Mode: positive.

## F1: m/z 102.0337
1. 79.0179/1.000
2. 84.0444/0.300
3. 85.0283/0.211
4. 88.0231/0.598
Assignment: Unknown. Elutes at 127 s.

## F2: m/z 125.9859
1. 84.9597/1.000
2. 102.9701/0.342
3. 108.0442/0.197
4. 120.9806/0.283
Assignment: Probably not a sample metabolite as such: calcium adduct ion, CaC3H4NO2+. Elutes at 146 s.

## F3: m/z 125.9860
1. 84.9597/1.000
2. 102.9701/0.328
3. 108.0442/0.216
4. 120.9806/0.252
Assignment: Probably not a sample metabolite as such: calcium adduct ion, CaC3H4NO2+. Elutes at 108 s.

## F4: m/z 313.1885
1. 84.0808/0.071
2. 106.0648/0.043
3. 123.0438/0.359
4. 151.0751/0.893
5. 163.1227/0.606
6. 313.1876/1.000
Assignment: Likely formula C17H26N2O2 ([M+Na]+, ion C17H26N2NaO2+). This ion alone may not settle the call. Elutes at 121 s.
Peaks: 313.1876: C17H26N2NaO2+ (precursor); 163.1227: C10H15N2+; 151.0751: C9H11O2+; 123.0438: C7H7O2+; 106.0648: C7H8N+; 84.0808: C5H10N+

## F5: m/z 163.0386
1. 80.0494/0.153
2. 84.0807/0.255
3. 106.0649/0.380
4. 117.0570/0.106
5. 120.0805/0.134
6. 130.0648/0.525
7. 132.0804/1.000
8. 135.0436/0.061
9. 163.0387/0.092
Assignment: By mass alone: 84.0807 C5H10N+. Commonly read as 84.0807 (lysine or pipecolate immonium), though other structures fit. Elutes at 104 s.

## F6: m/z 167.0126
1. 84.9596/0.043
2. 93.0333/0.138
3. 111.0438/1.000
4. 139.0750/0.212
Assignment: Probably not a sample metabolite as such: calcium adduct ion, CaC5H7N2O2+. This scan alone may not settle the call. Elutes at 153 s.

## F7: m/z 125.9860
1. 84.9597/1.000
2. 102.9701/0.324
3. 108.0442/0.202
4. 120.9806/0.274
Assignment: Probably not a sample metabolite as such: calcium adduct ion, CaC3H4NO2+. Elutes at 131 s.

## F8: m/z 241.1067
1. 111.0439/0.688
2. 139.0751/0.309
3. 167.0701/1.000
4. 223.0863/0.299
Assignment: Likely formula C12H16O5 ([M+H]+, ion C12H17O5+). Elutes at 124 s.
Peaks: 167.0701: C9H11O3+; 139.0751: C8H11O2+; 111.0439: C6H7O2+
Ranked candidates for C12H16O5 [M+H]+: CCOc1cc(C2OCC(CO)O2)ccc1O (in silico) 18%; something else 82%

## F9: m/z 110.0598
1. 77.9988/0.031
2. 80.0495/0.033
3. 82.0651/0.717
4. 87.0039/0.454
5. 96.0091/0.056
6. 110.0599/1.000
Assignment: [M+H]+ of C6H7NO; a weak lead is Cn1cccc1C=O or something close to it. Elutes at 112 s.
Peaks: 110.0599: C6H8NO+ (precursor); 82.0651: C5H8N+; 80.0495: C5H6N+
Ranked candidates for C6H7NO [M+H]+: Cn1cccc1C=O 20%; something else 80%

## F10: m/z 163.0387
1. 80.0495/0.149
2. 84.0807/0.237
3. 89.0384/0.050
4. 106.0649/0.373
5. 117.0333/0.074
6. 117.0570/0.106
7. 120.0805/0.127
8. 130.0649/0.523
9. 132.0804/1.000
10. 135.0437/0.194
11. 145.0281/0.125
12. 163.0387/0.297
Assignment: Mass differences fit H2O to 145.0281, CO to 135.0437. By mass alone: 84.0807 C5H10N+. Commonly read as 84.0807 (lysine or pipecolate immonium), though other structures fit. Elutes at 91 s.

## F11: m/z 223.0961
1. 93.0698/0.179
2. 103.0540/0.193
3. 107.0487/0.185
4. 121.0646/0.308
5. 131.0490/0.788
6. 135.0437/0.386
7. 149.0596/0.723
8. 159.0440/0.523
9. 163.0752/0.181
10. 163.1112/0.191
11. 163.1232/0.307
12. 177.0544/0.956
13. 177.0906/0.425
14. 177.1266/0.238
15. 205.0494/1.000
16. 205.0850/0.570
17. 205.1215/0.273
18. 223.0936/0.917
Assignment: Mass differences fit H2O to 205.0850, CH2O2 to 177.0906, C2H6O to 177.0544, C2H4O2 to 163.0752. By mass alone: 163.1112 C11H15O+, 121.0646 C8H9O+, 107.0487 C7H7O+, 103.0540 C8H7+, 93.0698 C7H9+. Elutes at 128 s.

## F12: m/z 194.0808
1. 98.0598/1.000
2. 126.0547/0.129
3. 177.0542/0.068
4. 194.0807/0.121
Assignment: Tentatively 1-[2-(furan-2-yl)-2-oxoethyl]pyrrolidin-2-one, O=C(CN1CCCC1=O)c1ccco1 (C10H11NO3, [M+H]+). Elutes at 99 s.
Peaks: 194.0807: C10H12NO3+ (precursor); 177.0542: C10H9O3+; 126.0547: C6H8NO2+; 98.0598: C5H8NO+
Ranked candidates for C10H11NO3 [M+H]+: 1-[2-(furan-2-yl)-2-oxoethyl]pyrrolidin-2-one, O=C(CN1CCCC1=O)c1ccco1 63%; something else 37%

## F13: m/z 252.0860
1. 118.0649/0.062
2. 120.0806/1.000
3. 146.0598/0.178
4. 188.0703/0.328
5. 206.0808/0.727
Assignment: Likely n-carboxyacetyl-d-phenylalanine, O=C(O)CC(=O)NC(Cc1ccccc1)C(=O)O (C12H13NO5, [M+H]+). Elutes at 122 s.
Peaks: 206.0808: C11H12NO3+; 188.0703: C11H10NO2+; 146.0598: C9H8NO+; 120.0806: C8H10N+ phenylalanine immonium; 118.0649: C8H8N+
Ranked candidates for C12H13NO5 [M+H]+: n-carboxyacetyl-d-phenylalanine, O=C(O)CC(=O)NC(Cc1ccccc1)C(=O)O 75%; something else 25%

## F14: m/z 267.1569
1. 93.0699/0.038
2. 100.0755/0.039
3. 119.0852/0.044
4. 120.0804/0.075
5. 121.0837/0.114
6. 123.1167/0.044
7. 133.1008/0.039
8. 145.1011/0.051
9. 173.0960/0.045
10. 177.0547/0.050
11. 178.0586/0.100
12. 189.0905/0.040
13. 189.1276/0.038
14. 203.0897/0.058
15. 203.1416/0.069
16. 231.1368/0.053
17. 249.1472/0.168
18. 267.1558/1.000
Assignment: Mass differences fit H2O to 249.1472, 2 H2O to 231.1368, CH2O2 + H2O to 203.1416. By mass alone: 133.1008 C10H13+, 123.1167 C9H15+, 120.0804 C8H10N+, 119.0852 C9H11+, 100.0755 C5H10NO+. Commonly read as 120.0804 (phenylalanine immonium), though other structures fit. Elutes at 130 s.

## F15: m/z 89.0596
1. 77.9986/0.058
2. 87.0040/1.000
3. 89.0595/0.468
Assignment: Ion formula probably C4H9O2+. This scan alone may not settle the call. Elutes at 93 s.

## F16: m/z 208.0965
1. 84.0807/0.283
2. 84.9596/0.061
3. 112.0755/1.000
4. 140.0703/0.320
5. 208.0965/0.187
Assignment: Likely 1-[2-(furan-2-yl)-2-oxoethyl]piperidin-2-one, O=C(CN1CCCCC1=O)c1ccco1 (C11H13NO3, [M+H]+). Elutes at 123 s.
Peaks: 208.0965: C11H14NO3+ (precursor); 140.0703: C7H10NO2+ from *C(=O)CN1CCCCC1=O; 112.0755: C6H10NO+ from *CN1CCCCC1=O; 84.0807: C5H10N+ tetrahydropyridinium (piperidine type)
Ranked candidates for C11H13NO3 [M+H]+: 1-[2-(furan-2-yl)-2-oxoethyl]piperidin-2-one, O=C(CN1CCCCC1=O)c1ccco1 78%; something else 22%

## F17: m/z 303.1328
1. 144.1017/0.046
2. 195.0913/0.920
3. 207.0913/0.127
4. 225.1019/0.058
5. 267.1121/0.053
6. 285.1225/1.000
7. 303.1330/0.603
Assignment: Tentatively Aspergillspin B, OCC(O)C(O)CC(O)c1nccc2c1[nH]c1ccccc12 (C16H18N2O4, [M+H]+). Likely class: Harmala alkaloids. Elutes at 104 s.
Peaks: 303.1330: C16H19N2O4+ (precursor); 285.1225: C16H17N2O3+; 267.1121: C16H15N2O2+; 225.1019: C14H13N2O+; 207.0913: C14H11N2+; 195.0913: C13H11N2+; 144.1017: C7H14NO2+
Ranked candidates for C16H18N2O4 [M+H]+: Aspergillspin B, OCC(O)C(O)CC(O)c1nccc2c1[nH]c1ccccc12 62%; something else 38%

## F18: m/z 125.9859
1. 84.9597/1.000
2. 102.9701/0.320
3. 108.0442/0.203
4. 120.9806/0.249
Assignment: Probably not a sample metabolite as such: calcium adduct ion, CaC3H4NO2+. Elutes at 124 s.

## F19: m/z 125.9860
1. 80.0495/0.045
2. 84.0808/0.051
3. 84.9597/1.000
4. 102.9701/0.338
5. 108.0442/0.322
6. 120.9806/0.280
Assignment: Probably not a sample metabolite as such: calcium adduct ion, CaC3H4NO2+. Elutes at 93 s.

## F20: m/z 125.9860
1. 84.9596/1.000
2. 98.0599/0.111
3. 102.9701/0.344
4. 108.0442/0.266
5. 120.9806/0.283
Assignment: Probably not a sample metabolite as such: calcium adduct ion, CaC3H4NO2+. Elutes at 100 s.

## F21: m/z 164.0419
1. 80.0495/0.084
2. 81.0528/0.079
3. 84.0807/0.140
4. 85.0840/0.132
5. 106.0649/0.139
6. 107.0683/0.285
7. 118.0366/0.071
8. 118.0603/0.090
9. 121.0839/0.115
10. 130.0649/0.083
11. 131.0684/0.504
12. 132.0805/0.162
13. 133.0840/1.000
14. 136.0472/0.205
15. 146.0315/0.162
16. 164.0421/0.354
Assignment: Mass differences fit H2O to 146.0315, CO to 136.0472. Elutes at 100 s.

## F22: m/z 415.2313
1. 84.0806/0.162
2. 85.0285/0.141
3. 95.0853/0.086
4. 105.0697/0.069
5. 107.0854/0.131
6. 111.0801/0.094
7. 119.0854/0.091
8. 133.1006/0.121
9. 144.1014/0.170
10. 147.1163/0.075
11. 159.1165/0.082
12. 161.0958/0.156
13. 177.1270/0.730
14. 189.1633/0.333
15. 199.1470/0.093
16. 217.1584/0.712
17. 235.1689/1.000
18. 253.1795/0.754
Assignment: Mass differences fit C6H10O5 to 253.1795, C6H12O6 to 235.1689. By mass alone: 159.1165 C12H15+, 147.1163 C11H15+, 144.1014 C7H14NO2+, 133.1006 C10H13+, 119.0854 C9H11+, 111.0801 C7H11O+, 107.0854 C8H11+, 105.0697 C8H9+, 95.0853 C7H11+, 85.0285 C4H5O2+, 84.0806 C5H10N+. Commonly read as 84.0806 (lysine or pipecolate immonium), though other structures fit. Elutes at 149 s.

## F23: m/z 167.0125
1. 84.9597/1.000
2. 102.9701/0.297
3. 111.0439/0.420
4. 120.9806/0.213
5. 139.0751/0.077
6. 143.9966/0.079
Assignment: Probably not a sample metabolite as such: calcium adduct ion, CaC5H7N2O2+. Elutes at 143 s.

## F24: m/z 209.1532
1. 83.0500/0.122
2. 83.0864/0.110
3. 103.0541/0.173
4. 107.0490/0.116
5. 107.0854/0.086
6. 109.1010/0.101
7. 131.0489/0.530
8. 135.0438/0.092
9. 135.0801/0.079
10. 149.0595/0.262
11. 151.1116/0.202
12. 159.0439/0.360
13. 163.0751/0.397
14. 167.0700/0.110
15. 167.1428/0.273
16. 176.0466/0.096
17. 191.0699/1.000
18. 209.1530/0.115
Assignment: Likely formula C13H20O2 ([M+H]+, ion C13H21O2+). Much of the strong signal is not assigned to this ion. Elutes at 109 s.

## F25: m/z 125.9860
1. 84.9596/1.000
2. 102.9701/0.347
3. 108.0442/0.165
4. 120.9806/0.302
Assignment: Probably not a sample metabolite as such: calcium adduct ion, CaC3H4NO2+. Elutes at 139 s.

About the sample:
Mass spectrometer: Q Exactive
Sample: run type: standard; material: tobacco stain extract; method: C18 reverse phase, ESI positive, Q Exactive; extract: methanol-water (1:1)
Dataset: phase2 1000 teeth
MassIVE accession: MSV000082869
